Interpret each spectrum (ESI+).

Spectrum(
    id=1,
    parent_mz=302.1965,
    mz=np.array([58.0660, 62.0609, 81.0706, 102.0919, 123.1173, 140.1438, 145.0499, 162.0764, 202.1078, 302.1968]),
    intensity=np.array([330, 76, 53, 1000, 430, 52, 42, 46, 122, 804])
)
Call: Tentatively CC1(C)CC(OC(=O)CCC(=O)O)CC(C)(C)N1CCO or a related isomer (C15H27NO5, [M+H]+). It comes off at 0.8 min. CE 27.5.
Possible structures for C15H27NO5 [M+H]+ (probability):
  CC1(C)CC(O)CC(C)(C)N1CCOC(=O)CCC(=O)O (0.30)
  CC1(C)CC(OC(=O)CCC(=O)O)CC(C)(C)N1CCO (0.30)
  other (0.40)
Peak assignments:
  302.1968 C15H28NO5+ (precursor)
  202.1078 C9H16NO4+
  162.0764 C6H12NO4+
  145.0499 C6H9O4+
  140.1438 C9H18N+
  123.1173 C9H15+
  102.0919 C5H12NO+
  81.0706 C6H9+
  62.0609 C2H8NO+
  58.0660 C3H8N+

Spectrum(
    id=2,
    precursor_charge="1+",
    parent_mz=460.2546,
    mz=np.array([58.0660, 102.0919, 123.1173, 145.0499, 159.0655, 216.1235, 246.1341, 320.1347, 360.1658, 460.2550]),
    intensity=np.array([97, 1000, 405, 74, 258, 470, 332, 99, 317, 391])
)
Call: Tentative formulas, best first: C22H38NO9+ (score 0.77, explains 92%). If C22H38NO9+: fragments: 360.1658 C16H26NO8+, 320.1347 C13H22NO8+, 246.1341 C11H20NO5+, 216.1235 C10H18NO4+, 159.0655 C7H11O4+, 145.0499 C6H9O4+, 123.1173 C9H15+. It comes off at 0.8 min. CE 27.5.

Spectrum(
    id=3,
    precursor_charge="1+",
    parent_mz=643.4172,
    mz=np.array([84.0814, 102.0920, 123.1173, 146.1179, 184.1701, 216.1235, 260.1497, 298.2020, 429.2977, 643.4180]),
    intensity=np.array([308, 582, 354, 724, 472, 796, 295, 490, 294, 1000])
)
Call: Tentative composition C33H59N2O10+. It comes off at 0.8 min. CE 27.5.
Peak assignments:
  643.4180 C33H59N2O10+ (precursor)
  429.2977 C22H41N2O6+
  298.2020 C16H28NO4+
  260.1497 C12H22NO5+
  216.1235 C10H18NO4+
  184.1701 C11H22NO+
  146.1179 C7H16NO2+
  123.1173 C9H15+
  102.0920 C5H12NO+
  84.0814 C5H10N+

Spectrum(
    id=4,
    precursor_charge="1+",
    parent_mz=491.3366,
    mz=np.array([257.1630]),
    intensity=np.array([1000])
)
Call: Tentative composition C28H44N4NaO2+. It comes off at 0.8 min. CE 27.5.
Peak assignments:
  257.1630 C14H22N2NaO+

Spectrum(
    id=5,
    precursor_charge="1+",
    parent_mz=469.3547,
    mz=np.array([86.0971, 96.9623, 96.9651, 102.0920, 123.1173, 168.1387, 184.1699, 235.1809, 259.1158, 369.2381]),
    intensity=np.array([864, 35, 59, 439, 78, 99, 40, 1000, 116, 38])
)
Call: Tentative composition C28H45N4O2+. Class: Benzene and substituted derivatives. It comes off at 0.8 min. CE 27.5.
Peak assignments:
  235.1809 C14H23N2O+
  168.1387 C10H18NO+
  123.1173 C9H15+
  102.0920 C5H12NO+
  86.0971 C5H12N+

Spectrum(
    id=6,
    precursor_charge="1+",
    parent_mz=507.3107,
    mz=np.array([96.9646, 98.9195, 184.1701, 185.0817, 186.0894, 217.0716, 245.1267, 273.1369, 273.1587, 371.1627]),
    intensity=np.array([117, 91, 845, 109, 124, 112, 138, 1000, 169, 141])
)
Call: Tentative composition C28H44KN4O2+. Another ion of the same compound would help confirm this. It comes off at 0.8 min. CE 27.5.
Peak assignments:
  273.1369 C14H22KN2O+
  186.0894 C7H17KNO2+
  184.1701 C11H22NO+

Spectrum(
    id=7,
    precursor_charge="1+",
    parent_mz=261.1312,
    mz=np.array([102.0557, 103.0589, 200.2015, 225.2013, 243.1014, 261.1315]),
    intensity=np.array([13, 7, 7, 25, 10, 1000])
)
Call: Tentative composition C10H22NaO6+. This scan alone may not settle the call. It comes off at 0.8 min. CE 27.5.

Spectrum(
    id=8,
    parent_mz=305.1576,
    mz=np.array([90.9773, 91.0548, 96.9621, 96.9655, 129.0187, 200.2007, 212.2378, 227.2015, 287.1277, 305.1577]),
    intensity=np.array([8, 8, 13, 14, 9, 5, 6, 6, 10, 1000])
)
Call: Composition C12H26NaO7+; not identified further. Another ion of the same compound would help confirm this. It comes off at 0.8 min. CE 27.5.

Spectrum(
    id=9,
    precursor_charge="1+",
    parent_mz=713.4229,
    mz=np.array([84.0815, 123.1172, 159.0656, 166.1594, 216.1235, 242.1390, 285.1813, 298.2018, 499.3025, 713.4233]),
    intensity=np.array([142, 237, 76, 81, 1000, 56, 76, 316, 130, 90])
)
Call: Tentative composition C36H61N2O12+. It comes off at 0.8 min. CE 27.5.
Peak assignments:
  713.4233 C36H61N2O12+ (precursor)
  499.3025 C25H43N2O8+
  298.2018 C16H28NO4+
  285.1813 C14H25N2O4+
  242.1390 C12H20NO4+
  216.1235 C10H18NO4+
  166.1594 C11H20N+
  159.0656 C7H11O4+
  123.1172 C9H15+
  84.0815 C5H10N+

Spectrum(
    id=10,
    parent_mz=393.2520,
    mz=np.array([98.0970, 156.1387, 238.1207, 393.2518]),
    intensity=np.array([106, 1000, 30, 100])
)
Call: Tentative formulas, best first: C18H38N2O5P+ (score 0.19, explains 100%). By mass alone: 156.1387 C9H18NO+, 98.0970 C6H12N+. It comes off at 0.8 min. CE 27.5.

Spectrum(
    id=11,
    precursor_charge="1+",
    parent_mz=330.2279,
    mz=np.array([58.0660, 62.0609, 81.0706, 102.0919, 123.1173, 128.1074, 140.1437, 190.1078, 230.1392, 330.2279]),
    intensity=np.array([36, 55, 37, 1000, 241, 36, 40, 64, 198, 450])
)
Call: C17H32NO5+; most likely C17H31NO5 as [M+H]+. No structure assigned. Class: Fatty Acyls. It comes off at 0.9 min. CE 27.5.
Possible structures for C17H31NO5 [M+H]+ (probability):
  CCOC(=O)CCC(=O)OC1CC(C)(C)N(CCO)C(C)(C)C1 (in silico) (0.20)
  CCOC(=O)CCC(=O)OC(C)N1C(C)(C)CC(O)CC1(C)C (0.03)
  other (0.77)
Peak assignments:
  330.2279 C17H32NO5+ (precursor)
  230.1392 C11H20NO4+
  190.1078 C8H16NO4+
  140.1437 C9H18N+
  123.1173 C9H15+
  102.0919 C5H12NO+
  62.0609 C2H8NO+

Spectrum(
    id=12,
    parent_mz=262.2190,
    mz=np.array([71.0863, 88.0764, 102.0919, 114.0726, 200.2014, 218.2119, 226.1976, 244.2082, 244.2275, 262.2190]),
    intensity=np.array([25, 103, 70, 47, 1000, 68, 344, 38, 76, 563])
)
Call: Precursor loses 2 H2O to 226.1976. By mass alone: 102.0919 C5H12NO+, 88.0764 C4H10NO+. The spectrum may be mixed. It comes off at 0.9 min. CE 27.5.

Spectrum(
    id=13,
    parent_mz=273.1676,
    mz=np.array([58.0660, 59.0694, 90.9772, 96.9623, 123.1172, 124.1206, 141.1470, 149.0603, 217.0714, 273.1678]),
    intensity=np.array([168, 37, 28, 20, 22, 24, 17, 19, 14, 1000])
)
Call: Composition C12H26NaO5+; not identified further. Another ion of the same compound would help confirm this. The spectrum may be mixed. It comes off at 0.9 min. CE 27.5.

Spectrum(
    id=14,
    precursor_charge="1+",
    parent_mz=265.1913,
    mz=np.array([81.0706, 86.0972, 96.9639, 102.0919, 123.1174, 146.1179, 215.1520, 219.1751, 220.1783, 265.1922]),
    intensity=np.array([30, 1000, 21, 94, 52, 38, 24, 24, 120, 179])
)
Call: Tentative composition C15H25N2O2+. Another ion of the same compound would help confirm this. It comes off at 0.9 min. CE 27.5.
Peak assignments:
  265.1922 C15H25N2O2+ (precursor)
  123.1174 C9H15+
  102.0919 C5H12NO+
  86.0972 C5H12N+

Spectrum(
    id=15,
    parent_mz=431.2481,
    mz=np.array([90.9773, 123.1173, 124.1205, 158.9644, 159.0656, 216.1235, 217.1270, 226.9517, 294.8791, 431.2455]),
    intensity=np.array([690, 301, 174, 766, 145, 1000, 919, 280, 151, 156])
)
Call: Composition C21H36NO8+; not identified further. The selected precursor is its M+1 isotope peak. The spectrum may be mixed. It comes off at 0.9 min. CE 27.5.

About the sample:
Sample origin: Homo sapiens
Acquired on: Thermo Q Exactive Orbitrap
Preparation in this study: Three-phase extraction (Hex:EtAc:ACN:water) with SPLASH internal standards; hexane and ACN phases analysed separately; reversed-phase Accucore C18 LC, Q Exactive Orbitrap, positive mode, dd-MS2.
This injection: material: adipose tissue; clinical group: healthy; extract: acetonitrile phase (polar lipids); chromatography: Reversed phase; Thermo Accucore C18 (150 x 2.1mm,2.6um); extraction phase: ACN
Dataset: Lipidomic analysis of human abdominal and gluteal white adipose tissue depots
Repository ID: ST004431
